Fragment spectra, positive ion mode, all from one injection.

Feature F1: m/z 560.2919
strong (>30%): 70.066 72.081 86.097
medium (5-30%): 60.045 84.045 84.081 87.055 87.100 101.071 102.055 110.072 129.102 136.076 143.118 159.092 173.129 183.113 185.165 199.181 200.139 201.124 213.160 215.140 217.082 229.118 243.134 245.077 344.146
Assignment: Ion C24H42N5O10+, likely [M+H]+ of C24H41N5O10; structure open. This scan alone may not settle the call. Estimated probability 0.86. Elutes at 2.5 min.
Peaks: m/z 60.045 C2H6NO+; m/z 70.066 C4H8N+; m/z 72.081 C4H10N+; m/z 84.045 C4H6NO+; m/z 84.081 C5H10N+; m/z 86.097 C5H12N+; m/z 87.055 C3H7N2O+; m/z 101.071 C4H9N2O+; m/z 102.055 C4H8NO2+; m/z 110.072 C5H8N3+; m/z 136.076 C8H10NO+; m/z 143.118 C7H15N2O+; m/z 159.092 C10H11N2+; m/z 173.129 C8H17N2O2+; m/z 183.113 C9H15N2O2+; m/z 185.165 C10H21N2O+; m/z 199.181 C11H23N2O+; m/z 200.139 C9H18N3O2+; m/z 201.124 C9H17N2O3+; m/z 213.160 C11H21N2O2+; m/z 215.140 C10H19N2O3+; m/z 217.082 C8H13N2O5+; m/z 229.118 C10H17N2O4+; m/z 243.134 C11H19N2O4+; m/z 245.077 C9H13N2O6+; m/z 344.146 C14H22N3O7+

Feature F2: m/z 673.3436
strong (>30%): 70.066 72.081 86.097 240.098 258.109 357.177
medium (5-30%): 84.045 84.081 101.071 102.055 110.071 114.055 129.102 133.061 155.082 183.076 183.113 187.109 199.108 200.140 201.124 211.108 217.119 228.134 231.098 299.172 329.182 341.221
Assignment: Fragments with one fitting formula: 155.082 C7H11N2O2+, 114.055 C5H8NO2+, 110.071 C5H8N3+, 102.055 C4H8NO2+, 101.071 C4H9N2O+, 86.097 C5H12N+, 84.081 C5H10N+, 84.045 C4H6NO+, 72.081 C4H10N+, 70.066 C4H8N+. No formula scored well. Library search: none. Elutes at 2.5 min.

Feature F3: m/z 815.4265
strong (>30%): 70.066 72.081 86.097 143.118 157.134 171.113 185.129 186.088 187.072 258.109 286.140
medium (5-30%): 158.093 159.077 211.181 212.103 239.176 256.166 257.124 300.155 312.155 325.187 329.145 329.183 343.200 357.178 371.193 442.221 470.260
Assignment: Fragments with one fitting formula: 159.077 C6H11N2O3+, 158.093 C6H12N3O2+, 157.134 C8H17N2O+, 143.118 C7H15N2O+, 86.097 C5H12N+, 72.081 C4H10N+, 70.066 C4H8N+. No formula scored well. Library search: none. Elutes at 2.5 min.

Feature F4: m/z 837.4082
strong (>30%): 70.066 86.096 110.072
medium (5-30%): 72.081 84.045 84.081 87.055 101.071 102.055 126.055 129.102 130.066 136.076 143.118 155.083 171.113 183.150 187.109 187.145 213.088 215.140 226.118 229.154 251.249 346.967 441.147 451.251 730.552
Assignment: Fragments with one fitting formula: 143.118 C7H15N2O+, 136.076 C8H10NO+, 130.066 C9H8N+, 110.072 C5H8N3+, 102.055 C4H8NO2+, 101.071 C4H9N2O+, 87.055 C3H7N2O+, 86.096 C5H12N+, 84.081 C5H10N+, 84.045 C4H6NO+, 72.081 C4H10N+, 70.066 C4H8N+. No formula scored well. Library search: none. Elutes at 2.5 min.

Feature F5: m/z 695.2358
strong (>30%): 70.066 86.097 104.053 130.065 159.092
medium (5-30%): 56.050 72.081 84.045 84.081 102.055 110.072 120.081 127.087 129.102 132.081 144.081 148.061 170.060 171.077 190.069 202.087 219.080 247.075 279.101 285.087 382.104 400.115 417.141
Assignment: Ion C29H39N6O12S+, likely [M+H]+ of C29H38N6O12S; structure open. Estimated probability 0.90. Elutes at 2.5 min.
Peaks: m/z 56.050 C3H6N+; m/z 70.066 C4H8N+; m/z 72.081 C4H10N+; m/z 84.045 C4H6NO+; m/z 84.081 C5H10N+; m/z 86.097 C5H12N+; m/z 102.055 C4H8NO2+; m/z 104.053 C4H10NS+; m/z 110.072 C5H8N3+; m/z 120.081 C8H10N+; m/z 127.087 C6H11N2O+; m/z 130.065 C9H8N+; m/z 132.081 C9H10N+; m/z 144.081 C10H10N+; m/z 148.061 C5H10NO4+; m/z 159.092 C10H11N2+; m/z 171.077 C7H11N2O3+; m/z 190.069 C11H12NS+; m/z 202.087 C12H12NO2+
Candidates for C29H38N6O12S [M+H]+, with the chance of each: CSCCC(NC(=O)C(CC(=O)O)NC(=O)C(CC(=O)O)NC(=O)C(N)Cc1c[nH]c2ccccc12)C(=O)NC(CCC(=O)O)C(=O)O (in silico) 23%; none of these 77%

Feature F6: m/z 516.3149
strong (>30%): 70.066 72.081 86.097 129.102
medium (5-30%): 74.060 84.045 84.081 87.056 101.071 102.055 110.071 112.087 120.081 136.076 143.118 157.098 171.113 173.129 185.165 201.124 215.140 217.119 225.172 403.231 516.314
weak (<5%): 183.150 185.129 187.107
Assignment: Ion C22H42N7O7+, likely [M+H]+ of C22H41N7O7; structure open. This scan alone may not settle the call. Estimated probability 0.71. Elutes at 2.5 min.
Peaks: m/z 70.066 C4H8N+; m/z 72.081 C4H10N+; m/z 74.060 C3H8NO+; m/z 84.045 C4H6NO+; m/z 84.081 C5H10N+; m/z 86.097 C5H12N+; m/z 87.056 C3H7N2O+; m/z 101.071 C4H9N2O+; m/z 102.055 C4H8NO2+; m/z 110.071 C5H8N3+; m/z 112.087 C5H10N3+; m/z 120.081 C8H10N+; m/z 136.076 C8H10NO+; m/z 143.118 C7H15N2O+; m/z 157.098 C7H13N2O2+; m/z 171.113 C8H15N2O2+; m/z 173.129 C8H17N2O2+; m/z 183.150 C10H19N2O+; m/z 185.129 C9H17N2O2+; m/z 185.165 C10H21N2O+; m/z 187.107 C8H15N2O3+; m/z 201.124 C9H17N2O3+; m/z 215.140 C10H19N2O3+; m/z 217.119 C9H17N2O4+; m/z 225.172 C11H21N4O+; m/z 403.231 C16H31N6O6+ loss of C6H11NO; m/z 516.314 C22H42N7O7+ (precursor)

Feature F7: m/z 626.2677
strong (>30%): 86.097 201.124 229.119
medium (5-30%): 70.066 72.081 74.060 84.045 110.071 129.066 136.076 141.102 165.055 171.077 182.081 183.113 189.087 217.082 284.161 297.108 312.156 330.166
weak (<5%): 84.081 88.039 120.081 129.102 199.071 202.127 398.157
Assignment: [M+H]+ of C27H39N5O12; a weak lead is CC(C)CC(NC(=O)C(N)CC(=O)O)C(=O)NC(C(=O)NC(CC(=O)O)C(=O)NC(Cc1ccc(O)cc1)C(=O)O)C(C)O or something close to it. Likely class: Polypeptides. Estimated probability 0.52. Elutes at 2.5 min.
Peaks: m/z 70.066 C4H8N+; m/z 72.081 C4H10N+; m/z 74.060 C3H8NO+; m/z 84.045 C4H6NO+; m/z 84.081 C5H10N+; m/z 86.097 C5H12N+; m/z 88.039 C3H6NO2+; m/z 110.071 C5H8N3+; m/z 129.066 C5H9N2O2+; m/z 136.076 C8H10NO+; m/z 141.102 C7H13N2O+; m/z 165.055 C9H9O3+; m/z 171.077 C7H11N2O3+; m/z 182.081 C9H12NO3+; m/z 183.113 C9H15N2O2+; m/z 189.087 C7H13N2O4+; m/z 201.124 C9H17N2O3+; m/z 217.082 C8H13N2O5+; m/z 229.119 C10H17N2O4+; m/z 284.161 C13H22N3O4+; m/z 297.108 C13H17N2O6+; m/z 312.156 C14H22N3O5+; m/z 330.166 C14H24N3O6+; m/z 398.157 C17H24N3O8+
Candidates for C27H39N5O12 [M+H]+, with the chance of each: CC(C)CC(NC(=O)C(N)CC(=O)O)C(=O)NC(C(=O)NC(CC(=O)O)C(=O)NC(Cc1ccc(O)cc1)C(=O)O)C(C)O 52%; none of these 48%

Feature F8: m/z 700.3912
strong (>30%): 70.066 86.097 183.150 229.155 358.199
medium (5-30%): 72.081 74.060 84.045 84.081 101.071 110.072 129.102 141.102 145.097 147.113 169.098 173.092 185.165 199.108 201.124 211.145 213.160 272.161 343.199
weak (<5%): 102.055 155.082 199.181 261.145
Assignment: Ion C31H54N7O11+, likely [M+H]+ of C31H53N7O11; structure open. Estimated probability 0.77. Elutes at 2.5 min.
Peaks: m/z 70.066 C4H8N+; m/z 72.081 C4H10N+; m/z 74.060 C3H8NO+; m/z 84.045 C4H6NO+; m/z 84.081 C5H10N+; m/z 86.097 C5H12N+; m/z 101.071 C4H9N2O+; m/z 102.055 C4H8NO2+; m/z 110.072 C5H8N3+; m/z 141.102 C7H13N2O+; m/z 145.097 C6H13N2O2+; m/z 147.113 C6H15N2O2+; m/z 155.082 C7H11N2O2+; m/z 169.098 C8H13N2O2+; m/z 173.092 C7H13N2O3+; m/z 183.150 C10H19N2O+; m/z 185.165 C10H21N2O+; m/z 199.108 C9H15N2O3+; m/z 199.181 C11H23N2O+; m/z 201.124 C9H17N2O3+; m/z 211.145 C11H19N2O2+; m/z 213.160 C11H21N2O2+; m/z 229.155 C11H21N2O3+; m/z 272.161 C12H22N3O4+; m/z 343.199 C15H27N4O5+
Candidates for C31H53N7O11 [M+H]+, with the chance of each: CC(C)CC(NC(=O)C1CCCN1C(=O)C(C)NC(=O)C(NC(=O)C(C)NC(=O)C(N)C(C)O)C(C)C)C(=O)NC(CCC(=O)O)C(=O)O (in silico) 13%; none of these 87%

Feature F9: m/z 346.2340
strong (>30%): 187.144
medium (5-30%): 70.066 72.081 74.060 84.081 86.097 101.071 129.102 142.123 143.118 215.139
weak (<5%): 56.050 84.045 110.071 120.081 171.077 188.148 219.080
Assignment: [M+H]+ of C16H31N3O5; a weak lead is Thr-Leu-Ile, CCC(C)C(NC(=O)C(CC(C)C)NC(=O)C(N)C(C)O)C(=O)O or something close to it. Likely class: Polypeptides. Estimated probability 0.52. Elutes at 2.5 min.
Peaks: m/z 70.066 C4H8N+; m/z 72.081 C4H10N+; m/z 74.060 C3H8NO+; m/z 84.081 C5H10N+; m/z 86.097 C5H12N+; m/z 101.071 C4H9N2O+; m/z 142.123 C8H16NO+; m/z 143.118 C7H15N2O+; m/z 187.144 C9H19N2O2+ loss of C7H13NO3; m/z 215.139 C10H19N2O3+ loss of C6H13NO2
Candidates for C16H31N3O5 [M+H]+, with the chance of each: Thr-Ile-Ile, CCC(C)C(NC(=O)C(NC(=O)C(N)C(C)O)C(C)CC)C(=O)O 13%; Thr-Ile-Leu, CCC(C)C(NC(=O)C(N)C(C)O)C(=O)NC(CC(C)C)C(=O)O 7%; Thr-Leu-Ile, CCC(C)C(NC(=O)C(CC(C)C)NC(=O)C(N)C(C)O)C(=O)O 5%; none of these 75%

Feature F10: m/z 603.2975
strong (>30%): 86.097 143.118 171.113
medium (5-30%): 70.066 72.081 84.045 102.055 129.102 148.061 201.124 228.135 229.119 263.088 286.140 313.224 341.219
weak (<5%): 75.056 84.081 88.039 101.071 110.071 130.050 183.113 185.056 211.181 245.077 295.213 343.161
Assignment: Best ion formula, uncertain: C25H43N6O11+. Estimated probability 0.71. Elutes at 2.6 min.
Peaks: m/z 70.066 C4H8N+; m/z 72.081 C4H10N+; m/z 75.056 C2H7N2O+; m/z 84.045 C4H6NO+; m/z 84.081 C5H10N+; m/z 86.097 C5H12N+; m/z 88.039 C3H6NO2+; m/z 101.071 C4H9N2O+; m/z 102.055 C4H8NO2+; m/z 110.071 C5H8N3+; m/z 143.118 C7H15N2O+; m/z 148.061 C5H10NO4+; m/z 171.113 C8H15N2O2+; m/z 183.113 C9H15N2O2+; m/z 185.056 C7H9N2O4+; m/z 201.124 C9H17N2O3+; m/z 228.135 C10H18N3O3+; m/z 229.119 C10H17N2O4+; m/z 245.077 C9H13N2O6+; m/z 263.088 C9H15N2O7+; m/z 286.140 C12H20N3O5+; m/z 313.224 C15H29N4O3+

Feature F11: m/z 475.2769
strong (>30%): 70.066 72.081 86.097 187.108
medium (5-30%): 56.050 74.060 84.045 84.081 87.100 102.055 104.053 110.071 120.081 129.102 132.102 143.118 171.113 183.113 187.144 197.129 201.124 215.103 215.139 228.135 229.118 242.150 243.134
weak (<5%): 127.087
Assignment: Fragments with one fitting formula: 171.113 C8H15N2O2+, 143.118 C7H15N2O+, 132.102 C6H14NO2+, 120.081 C8H10N+, 110.071 C5H8N3+, 102.055 C4H8NO2+, 86.097 C5H12N+, 84.081 C5H10N+, 84.045 C4H6NO+, 74.060 C3H8NO+, 72.081 C4H10N+, 70.066 C4H8N+, 56.050 C3H6N+. Tentative formulas, best first: C21H39N4O8+ (96% of fragment height). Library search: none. Elutes at 2.6 min.

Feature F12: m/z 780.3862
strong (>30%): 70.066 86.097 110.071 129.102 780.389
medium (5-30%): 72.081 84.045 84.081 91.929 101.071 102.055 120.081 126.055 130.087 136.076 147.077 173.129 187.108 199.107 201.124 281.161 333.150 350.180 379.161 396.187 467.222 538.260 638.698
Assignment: Ion C32H55N9NaO12+, likely [M+Na]+ of C32H55N9O12; structure open. This ion alone may not settle the call. Estimated probability 0.79. Elutes at 2.6 min.
Peaks: m/z 70.066 C4H8N+; m/z 72.081 C4H10N+; m/z 84.045 C4H6NO+; m/z 84.081 C5H10N+; m/z 86.097 C5H12N+; m/z 101.071 C4H9N2O+; m/z 102.055 C4H8NO2+; m/z 110.071 C5H8N3+; m/z 120.081 C8H10N+; m/z 126.055 C6H8NO2+; m/z 130.087 C6H12NO2+; m/z 136.076 C8H10NO+; m/z 147.077 C5H11N2O3+; m/z 173.129 C8H17N2O2+; m/z 187.108 C8H15N2O3+; m/z 199.107 C9H15N2O3+; m/z 201.124 C9H17N2O3+; m/z 780.389 C32H55N9NaO12+ (precursor)

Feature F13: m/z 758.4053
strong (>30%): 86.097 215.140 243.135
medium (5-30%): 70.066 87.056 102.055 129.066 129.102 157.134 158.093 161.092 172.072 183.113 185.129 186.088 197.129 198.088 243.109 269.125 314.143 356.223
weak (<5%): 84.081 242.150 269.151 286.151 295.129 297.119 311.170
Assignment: Ion C32H56N9O12+, likely [M+H]+ of C32H55N9O12; structure open. Estimated probability 0.85. Elutes at 2.6 min.
Peaks: m/z 70.066 C4H8N+; m/z 86.097 C5H12N+; m/z 87.056 C3H7N2O+; m/z 102.055 C4H8NO2+; m/z 129.066 C5H9N2O2+; m/z 157.134 C8H17N2O+; m/z 158.093 C6H12N3O2+; m/z 161.092 C6H13N2O3+; m/z 172.072 C6H10N3O3+; m/z 183.113 C9H15N2O2+; m/z 185.129 C9H17N2O2+; m/z 186.088 C7H12N3O3+; m/z 197.129 C10H17N2O2+; m/z 198.088 C8H12N3O3+; m/z 215.140 C10H19N2O3+; m/z 242.150 C11H20N3O3+; m/z 311.170 C13H27O8+; m/z 314.143 C7H20N7O7+; m/z 356.223 C22H30NO3+

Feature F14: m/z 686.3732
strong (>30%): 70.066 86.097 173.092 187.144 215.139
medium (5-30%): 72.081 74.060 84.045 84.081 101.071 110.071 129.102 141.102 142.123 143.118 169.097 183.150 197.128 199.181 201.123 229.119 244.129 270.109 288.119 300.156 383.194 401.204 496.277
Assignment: Ion C30H52N7O11+, likely [M+H]+ of C30H51N7O11; structure open. Estimated probability 0.87. Elutes at 2.6 min.
Peaks: m/z 70.066 C4H8N+; m/z 72.081 C4H10N+; m/z 74.060 C3H8NO+; m/z 84.045 C4H6NO+; m/z 84.081 C5H10N+; m/z 86.097 C5H12N+; m/z 101.071 C4H9N2O+; m/z 110.071 C5H8N3+; m/z 141.102 C7H13N2O+; m/z 142.123 C8H16NO+; m/z 143.118 C7H15N2O+; m/z 169.097 C8H13N2O2+; m/z 173.092 C7H13N2O3+; m/z 183.150 C10H19N2O+; m/z 187.144 C9H19N2O2+; m/z 197.128 C10H17N2O2+; m/z 199.181 C11H23N2O+; m/z 201.123 C9H17N2O3+; m/z 215.139 C10H19N2O3+; m/z 229.119 C10H17N2O4+; m/z 244.129 C10H18N3O4+; m/z 270.109 C11H16N3O5+; m/z 288.119 C11H18N3O6+

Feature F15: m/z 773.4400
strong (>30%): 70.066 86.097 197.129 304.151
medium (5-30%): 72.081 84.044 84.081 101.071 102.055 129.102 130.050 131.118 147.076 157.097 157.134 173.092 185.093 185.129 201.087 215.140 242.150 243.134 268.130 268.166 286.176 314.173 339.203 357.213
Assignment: Best ion formula, uncertain: C34H61N8O12+. Estimated probability 0.58. Elutes at 2.6 min.
Peaks: m/z 70.066 C4H8N+; m/z 72.081 C4H10N+; m/z 84.044 C4H6NO+; m/z 84.081 C5H10N+; m/z 86.097 C5H12N+; m/z 101.071 C4H9N2O+; m/z 102.055 C4H8NO2+; m/z 130.050 C5H8NO3+; m/z 131.118 C6H15N2O+; m/z 147.076 C5H11N2O3+; m/z 157.097 C7H13N2O2+; m/z 157.134 C8H17N2O+; m/z 173.092 C7H13N2O3+; m/z 185.093 C8H13N2O3+; m/z 185.129 C9H17N2O2+; m/z 197.129 C10H17N2O2+; m/z 201.087 C8H13N2O4+; m/z 215.140 C10H19N2O3+; m/z 242.150 C11H20N3O3+; m/z 243.134 C11H19N2O4+; m/z 268.166 C13H22N3O3+; m/z 286.176 C13H24N3O4+

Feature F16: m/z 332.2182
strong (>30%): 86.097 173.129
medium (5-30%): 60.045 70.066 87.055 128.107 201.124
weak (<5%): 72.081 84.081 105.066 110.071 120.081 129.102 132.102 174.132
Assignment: [M+H]+ of C15H29N3O5; a weak lead is Ser-Ile-Leu, CCC(C)C(NC(=O)C(N)CO)C(=O)NC(CC(C)C)C(=O)O or something close to it. Likely class: Carboxylic acids and derivatives. Estimated probability 0.51. Elutes at 2.6 min.
Peaks: m/z 60.045 C2H6NO+; m/z 70.066 C4H8N+; m/z 86.097 C5H12N+; m/z 87.055 C3H7N2O+; m/z 128.107 C7H14NO+; m/z 173.129 C8H17N2O2+ loss of C7H13NO3; m/z 201.124 C9H17N2O3+ loss of C6H13NO2
Candidates for C15H29N3O5 [M+H]+, with the chance of each: Ser-Ile-Ile, CCC(C)C(NC(=O)C(NC(=O)C(N)CO)C(C)CC)C(=O)O 16%; Ser-Ile-Leu, CCC(C)C(NC(=O)C(N)CO)C(=O)NC(CC(C)C)C(=O)O 10%; Ser-Leu-Leu, CC(C)CC(NC(=O)C(CC(C)C)NC(=O)C(N)CO)C(=O)O 4%; Ser-Leu-Ile, CCC(C)C(NC(=O)C(CC(C)C)NC(=O)C(N)CO)C(=O)O 4%; none of these 66%

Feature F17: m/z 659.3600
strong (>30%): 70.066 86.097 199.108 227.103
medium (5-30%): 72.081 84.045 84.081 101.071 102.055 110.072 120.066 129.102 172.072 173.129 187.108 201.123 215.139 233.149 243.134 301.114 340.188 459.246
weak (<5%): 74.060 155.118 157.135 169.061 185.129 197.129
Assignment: Best ion formula, uncertain: C29H51N6O11+. Estimated probability 0.69. Elutes at 2.6 min.
Peaks: m/z 70.066 C4H8N+; m/z 72.081 C4H10N+; m/z 84.045 C4H6NO+; m/z 84.081 C5H10N+; m/z 86.097 C5H12N+; m/z 101.071 C4H9N2O+; m/z 102.055 C4H8NO2+; m/z 110.072 C5H8N3+; m/z 120.066 C4H10NO3+; m/z 169.061 C7H9N2O3+; m/z 172.072 C6H10N3O3+; m/z 173.129 C8H17N2O2+; m/z 185.129 C9H17N2O2+; m/z 187.108 C8H15N2O3+; m/z 197.129 C10H17N2O2+; m/z 199.108 C9H15N2O3+; m/z 201.123 C9H17N2O3+; m/z 215.139 C10H19N2O3+; m/z 227.103 C10H15N2O4+; m/z 233.149 C10H21N2O4+; m/z 243.134 C11H19N2O4+; m/z 340.188 C16H26N3O5+; m/z 459.246 C20H35N4O8+

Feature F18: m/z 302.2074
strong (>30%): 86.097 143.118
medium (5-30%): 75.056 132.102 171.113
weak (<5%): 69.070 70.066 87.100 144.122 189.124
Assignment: [M+H]+ of C14H27N3O4; a weak lead is Gly-Leu-Ile, CCC(C)C(NC(=O)C(CC(C)C)NC(=O)CN)C(=O)O or something close to it. Estimated probability 0.50. Elutes at 2.6 min.
Peaks: m/z 75.056 C2H7N2O+; m/z 86.097 C5H12N+; m/z 132.102 C6H14NO2+ loss of C8H14N2O2; m/z 143.118 C7H15N2O+ loss of C7H13NO3; m/z 171.113 C8H15N2O2+ loss of C6H13NO2
Candidates for C14H27N3O4 [M+H]+, with the chance of each: Gly-Ile-Ile, CCC(C)C(NC(=O)C(NC(=O)CN)C(C)CC)C(=O)O 17%; Gly-Leu-Ile, CCC(C)C(NC(=O)C(CC(C)C)NC(=O)CN)C(=O)O 5%; Gly-Ile-Leu, CCC(C)C(NC(=O)CN)C(=O)NC(CC(C)C)C(=O)O 4%; none of these 74%

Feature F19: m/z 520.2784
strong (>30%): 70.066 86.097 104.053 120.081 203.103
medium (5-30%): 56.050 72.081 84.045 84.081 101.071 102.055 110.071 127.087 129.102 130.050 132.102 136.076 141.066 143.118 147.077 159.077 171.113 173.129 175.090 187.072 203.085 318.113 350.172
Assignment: Ion C25H38N5O7+, likely [M+H]+ of C25H37N5O7; structure open. Estimated probability 0.75. Elutes at 2.6 min.
Peaks: m/z 56.050 C3H6N+; m/z 70.066 C4H8N+; m/z 72.081 C4H10N+; m/z 84.045 C4H6NO+; m/z 84.081 C5H10N+; m/z 86.097 C5H12N+; m/z 101.071 C4H9N2O+; m/z 102.055 C4H8NO2+; m/z 110.071 C5H8N3+; m/z 120.081 C8H10N+; m/z 127.087 C6H11N2O+; m/z 130.050 C5H8NO3+; m/z 132.102 C6H14NO2+; m/z 136.076 C8H10NO+; m/z 141.066 C6H9N2O2+; m/z 143.118 C7H15N2O+; m/z 147.077 C5H11N2O3+; m/z 159.077 C6H11N2O3+; m/z 171.113 C8H15N2O2+; m/z 173.129 C8H17N2O2+; m/z 187.072 C7H11N2O4+; m/z 203.085 C16H11+; m/z 203.103 C8H15N2O4+; m/z 350.172 C17H24N3O5+ loss of C8H14N2O2

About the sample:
Species: Mus musculus
Instrument: Q Exactive
Study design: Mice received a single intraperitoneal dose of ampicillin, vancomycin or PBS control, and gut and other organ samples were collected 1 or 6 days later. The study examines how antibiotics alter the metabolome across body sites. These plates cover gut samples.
Extract: methanol-water (1:1)
Method: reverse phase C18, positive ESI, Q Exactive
Material: jejunum
Project: ABX 3D Mouse Plates 1-16
